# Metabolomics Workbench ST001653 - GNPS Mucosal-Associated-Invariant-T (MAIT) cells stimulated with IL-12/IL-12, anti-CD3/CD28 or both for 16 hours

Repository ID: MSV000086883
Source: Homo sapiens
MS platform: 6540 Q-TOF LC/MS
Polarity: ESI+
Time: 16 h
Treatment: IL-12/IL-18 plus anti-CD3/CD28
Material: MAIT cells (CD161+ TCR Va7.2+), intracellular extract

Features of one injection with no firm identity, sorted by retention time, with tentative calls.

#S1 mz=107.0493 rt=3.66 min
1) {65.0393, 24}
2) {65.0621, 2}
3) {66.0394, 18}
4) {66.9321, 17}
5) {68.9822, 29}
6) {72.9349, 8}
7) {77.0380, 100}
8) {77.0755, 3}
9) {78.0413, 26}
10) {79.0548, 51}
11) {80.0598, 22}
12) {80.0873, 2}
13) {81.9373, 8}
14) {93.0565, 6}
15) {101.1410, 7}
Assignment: Tentative composition C7H7O+. A better scan would help confirm this.
Peak formulas, by exact mass: 65.0393: C5H5+ | 77.0380: C6H5+ | 79.0548: C6H7+

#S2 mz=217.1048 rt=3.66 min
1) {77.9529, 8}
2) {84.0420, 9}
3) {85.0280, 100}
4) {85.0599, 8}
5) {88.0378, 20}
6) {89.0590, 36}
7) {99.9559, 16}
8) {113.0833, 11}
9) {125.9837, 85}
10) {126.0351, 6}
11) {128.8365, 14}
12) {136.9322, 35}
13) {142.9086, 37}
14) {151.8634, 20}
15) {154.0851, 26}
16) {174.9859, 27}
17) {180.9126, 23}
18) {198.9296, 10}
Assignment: By mass alone: 89.0590 C4H9O2+, 85.0280 C4H5O2+. Commonly read as 89.0590 (polyethylene glycol unit), though other structures fit.

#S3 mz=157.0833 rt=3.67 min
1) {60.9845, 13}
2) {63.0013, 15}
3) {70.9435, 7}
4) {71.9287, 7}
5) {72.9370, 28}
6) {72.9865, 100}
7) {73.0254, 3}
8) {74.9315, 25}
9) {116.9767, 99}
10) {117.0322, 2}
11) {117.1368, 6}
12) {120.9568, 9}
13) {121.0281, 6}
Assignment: Reads as inorganic or metal-containing ion.

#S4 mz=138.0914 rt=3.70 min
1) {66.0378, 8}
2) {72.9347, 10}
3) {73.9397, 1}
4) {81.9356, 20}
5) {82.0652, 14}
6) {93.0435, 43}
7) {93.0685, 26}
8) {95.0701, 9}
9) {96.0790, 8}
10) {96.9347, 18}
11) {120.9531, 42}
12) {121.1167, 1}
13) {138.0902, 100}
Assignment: Ion C8H12NO+, likely [M+H]+ of C8H11NO; structure open.

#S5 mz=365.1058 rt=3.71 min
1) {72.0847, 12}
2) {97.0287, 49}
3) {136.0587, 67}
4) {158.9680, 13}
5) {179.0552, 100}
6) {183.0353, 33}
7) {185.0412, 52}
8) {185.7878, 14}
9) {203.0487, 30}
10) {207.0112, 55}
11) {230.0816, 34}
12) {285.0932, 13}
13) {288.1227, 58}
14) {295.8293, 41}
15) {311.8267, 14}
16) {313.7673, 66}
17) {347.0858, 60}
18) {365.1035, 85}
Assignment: Tentative composition C12H22NaO11+.

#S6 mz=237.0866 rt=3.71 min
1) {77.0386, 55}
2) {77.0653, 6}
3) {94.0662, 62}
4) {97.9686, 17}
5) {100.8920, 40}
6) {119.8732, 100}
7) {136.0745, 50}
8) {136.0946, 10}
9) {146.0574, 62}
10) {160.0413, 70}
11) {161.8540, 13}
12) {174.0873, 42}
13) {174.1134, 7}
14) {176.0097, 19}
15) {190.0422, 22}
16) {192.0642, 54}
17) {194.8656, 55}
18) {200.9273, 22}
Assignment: Tentative composition C11H13N2O4+. Much of the strong signal is not assigned to this ion.

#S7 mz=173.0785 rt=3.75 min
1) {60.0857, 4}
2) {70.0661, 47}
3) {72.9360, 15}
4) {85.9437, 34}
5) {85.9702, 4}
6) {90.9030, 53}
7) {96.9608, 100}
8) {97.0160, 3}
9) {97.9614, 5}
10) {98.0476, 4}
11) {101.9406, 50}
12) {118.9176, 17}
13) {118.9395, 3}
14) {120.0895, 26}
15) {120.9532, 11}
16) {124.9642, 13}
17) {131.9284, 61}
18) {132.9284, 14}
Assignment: Reads as inorganic or metal-containing ion. A better scan would help confirm this.

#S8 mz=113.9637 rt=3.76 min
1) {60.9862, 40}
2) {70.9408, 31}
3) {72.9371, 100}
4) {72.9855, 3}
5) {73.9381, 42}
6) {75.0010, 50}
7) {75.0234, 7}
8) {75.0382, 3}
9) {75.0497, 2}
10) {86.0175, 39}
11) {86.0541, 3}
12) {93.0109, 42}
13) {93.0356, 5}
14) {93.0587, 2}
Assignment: Reads as inorganic or metal-containing ion. A better scan would help confirm this.

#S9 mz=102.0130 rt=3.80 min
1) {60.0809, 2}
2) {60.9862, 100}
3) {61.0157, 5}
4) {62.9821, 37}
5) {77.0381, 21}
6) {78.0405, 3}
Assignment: Reads as inorganic or metal-containing ion. A better scan would help confirm this.

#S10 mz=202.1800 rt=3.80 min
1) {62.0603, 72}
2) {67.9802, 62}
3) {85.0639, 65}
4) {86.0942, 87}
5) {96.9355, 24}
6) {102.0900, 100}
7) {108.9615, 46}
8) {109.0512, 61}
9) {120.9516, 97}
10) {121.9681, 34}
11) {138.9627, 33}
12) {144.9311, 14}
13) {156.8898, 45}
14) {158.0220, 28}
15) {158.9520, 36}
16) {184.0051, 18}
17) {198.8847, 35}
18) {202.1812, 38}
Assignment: Ion C11H24NO2+, likely [M+H]+ of C11H23NO2; structure open. Much of the strong signal is not assigned to this ion.

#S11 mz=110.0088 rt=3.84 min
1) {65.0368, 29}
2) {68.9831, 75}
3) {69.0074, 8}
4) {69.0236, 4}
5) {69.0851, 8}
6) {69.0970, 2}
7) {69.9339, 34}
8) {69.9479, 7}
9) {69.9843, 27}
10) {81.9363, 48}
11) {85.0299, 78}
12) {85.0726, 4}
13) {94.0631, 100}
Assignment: Reads as inorganic or metal-containing ion. A better scan would help confirm this.

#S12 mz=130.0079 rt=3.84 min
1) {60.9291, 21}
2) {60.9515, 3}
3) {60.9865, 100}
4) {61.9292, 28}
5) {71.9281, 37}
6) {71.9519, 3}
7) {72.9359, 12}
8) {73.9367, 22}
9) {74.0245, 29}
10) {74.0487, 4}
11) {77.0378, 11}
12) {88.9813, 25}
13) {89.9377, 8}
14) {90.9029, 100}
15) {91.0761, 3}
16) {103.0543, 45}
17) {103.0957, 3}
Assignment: Reads as inorganic or metal-containing ion.

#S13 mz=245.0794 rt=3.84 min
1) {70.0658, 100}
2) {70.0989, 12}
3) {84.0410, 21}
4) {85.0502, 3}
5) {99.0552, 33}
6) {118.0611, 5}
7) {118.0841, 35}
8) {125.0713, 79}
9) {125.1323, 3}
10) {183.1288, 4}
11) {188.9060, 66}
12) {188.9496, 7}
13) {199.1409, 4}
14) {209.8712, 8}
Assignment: By mass alone: 125.0713 C6H9N2O+, 99.0552 C4H7N2O+, 70.0658 C4H8N+. Commonly read as 70.0658 (proline immonium), though other structures fit.

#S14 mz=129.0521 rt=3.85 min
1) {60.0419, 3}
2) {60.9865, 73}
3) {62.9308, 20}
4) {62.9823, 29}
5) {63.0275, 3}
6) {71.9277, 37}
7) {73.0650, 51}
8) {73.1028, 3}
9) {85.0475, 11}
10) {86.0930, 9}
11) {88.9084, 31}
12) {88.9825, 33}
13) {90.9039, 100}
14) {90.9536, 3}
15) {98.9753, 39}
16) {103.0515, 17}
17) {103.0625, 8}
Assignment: Reads as inorganic or metal-containing ion. A better scan would help confirm this.

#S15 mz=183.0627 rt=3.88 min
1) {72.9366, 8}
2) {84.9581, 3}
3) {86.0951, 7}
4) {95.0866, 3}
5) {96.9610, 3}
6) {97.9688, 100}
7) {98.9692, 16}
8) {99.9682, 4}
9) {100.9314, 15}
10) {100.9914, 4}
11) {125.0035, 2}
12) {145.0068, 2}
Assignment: Reads as inorganic or metal-containing ion.

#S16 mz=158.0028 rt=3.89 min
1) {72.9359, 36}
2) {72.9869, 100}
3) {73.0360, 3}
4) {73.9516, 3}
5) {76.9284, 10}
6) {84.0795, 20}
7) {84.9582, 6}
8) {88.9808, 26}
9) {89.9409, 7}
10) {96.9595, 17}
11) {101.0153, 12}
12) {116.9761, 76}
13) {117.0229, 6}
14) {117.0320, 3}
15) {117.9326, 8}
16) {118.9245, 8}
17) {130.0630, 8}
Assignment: Reads as inorganic or metal-containing ion.

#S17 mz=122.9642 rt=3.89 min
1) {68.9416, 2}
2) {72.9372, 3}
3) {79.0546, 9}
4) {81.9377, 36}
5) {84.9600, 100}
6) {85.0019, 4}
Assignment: Reads as inorganic or metal-containing ion.

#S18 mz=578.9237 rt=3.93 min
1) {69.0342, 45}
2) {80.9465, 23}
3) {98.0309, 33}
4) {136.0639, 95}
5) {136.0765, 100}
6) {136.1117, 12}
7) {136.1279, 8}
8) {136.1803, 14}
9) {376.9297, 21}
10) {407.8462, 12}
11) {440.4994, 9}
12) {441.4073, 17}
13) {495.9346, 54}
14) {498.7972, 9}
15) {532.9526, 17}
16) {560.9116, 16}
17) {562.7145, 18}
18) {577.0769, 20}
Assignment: Precursor loses H2O to 560.9116. By mass alone: 136.1117 C9H14N+, 136.0765 C8H10NO+, 69.0342 C4H5O+. Commonly read as 136.0765 (tyrosine immonium), though other structures fit.

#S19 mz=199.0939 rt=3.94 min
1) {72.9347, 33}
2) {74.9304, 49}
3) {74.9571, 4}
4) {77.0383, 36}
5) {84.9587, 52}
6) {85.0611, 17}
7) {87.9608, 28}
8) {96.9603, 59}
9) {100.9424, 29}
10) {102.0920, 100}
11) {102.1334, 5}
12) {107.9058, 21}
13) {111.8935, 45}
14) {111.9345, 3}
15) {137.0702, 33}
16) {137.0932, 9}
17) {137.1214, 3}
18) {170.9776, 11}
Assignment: No annotation.

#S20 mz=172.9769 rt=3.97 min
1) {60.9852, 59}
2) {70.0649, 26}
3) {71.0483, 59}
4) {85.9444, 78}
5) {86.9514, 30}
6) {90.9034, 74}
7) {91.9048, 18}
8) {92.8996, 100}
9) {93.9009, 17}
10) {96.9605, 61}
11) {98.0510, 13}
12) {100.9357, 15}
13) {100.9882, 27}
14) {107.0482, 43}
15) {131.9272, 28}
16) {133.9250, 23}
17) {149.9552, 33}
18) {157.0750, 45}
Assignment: Reads as inorganic or metal-containing ion.

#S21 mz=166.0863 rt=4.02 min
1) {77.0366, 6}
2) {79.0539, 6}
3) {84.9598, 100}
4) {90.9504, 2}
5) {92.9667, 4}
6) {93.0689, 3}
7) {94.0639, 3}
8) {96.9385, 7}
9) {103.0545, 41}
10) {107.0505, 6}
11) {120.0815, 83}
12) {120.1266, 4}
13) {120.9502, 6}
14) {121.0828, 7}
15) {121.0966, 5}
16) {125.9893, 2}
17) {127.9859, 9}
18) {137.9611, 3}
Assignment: Ion formula C9H12NO2+; adduct and structure open. A better scan would help confirm this.
Peak formulas, by exact mass: 79.0539: C6H7+ | 103.0545: C8H7+ | 120.0815: C8H10N+

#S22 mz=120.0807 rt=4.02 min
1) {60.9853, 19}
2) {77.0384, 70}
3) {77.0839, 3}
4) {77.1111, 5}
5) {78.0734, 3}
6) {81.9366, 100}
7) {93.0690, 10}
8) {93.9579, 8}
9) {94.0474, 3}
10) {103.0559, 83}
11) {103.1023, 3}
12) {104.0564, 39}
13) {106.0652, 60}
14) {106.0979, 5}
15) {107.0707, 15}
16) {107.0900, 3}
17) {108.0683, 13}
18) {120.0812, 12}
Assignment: Ion formula C8H10N+; adduct and structure open. A better scan would help confirm this.

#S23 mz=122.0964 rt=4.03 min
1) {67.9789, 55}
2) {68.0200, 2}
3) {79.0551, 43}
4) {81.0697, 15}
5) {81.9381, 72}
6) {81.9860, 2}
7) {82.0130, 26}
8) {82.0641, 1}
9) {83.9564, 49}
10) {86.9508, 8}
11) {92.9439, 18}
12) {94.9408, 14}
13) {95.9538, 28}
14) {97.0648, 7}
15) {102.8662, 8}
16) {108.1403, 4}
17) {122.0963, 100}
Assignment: Tentative composition C8H12N+. Much of the strong signal is not assigned to this ion.

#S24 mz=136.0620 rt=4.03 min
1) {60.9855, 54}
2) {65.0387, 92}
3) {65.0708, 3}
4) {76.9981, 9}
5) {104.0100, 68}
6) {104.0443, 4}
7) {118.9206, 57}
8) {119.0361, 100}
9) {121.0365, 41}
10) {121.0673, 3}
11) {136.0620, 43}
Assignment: Ion formula C5H6N5+; adduct and structure open.

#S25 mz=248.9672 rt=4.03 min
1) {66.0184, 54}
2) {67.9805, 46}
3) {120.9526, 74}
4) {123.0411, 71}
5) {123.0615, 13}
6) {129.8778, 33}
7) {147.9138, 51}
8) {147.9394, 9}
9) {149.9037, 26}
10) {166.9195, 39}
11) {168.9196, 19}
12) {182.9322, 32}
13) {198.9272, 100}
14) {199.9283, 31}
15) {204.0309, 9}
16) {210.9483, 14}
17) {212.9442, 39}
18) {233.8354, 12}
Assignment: Reads as inorganic or metal-containing ion.
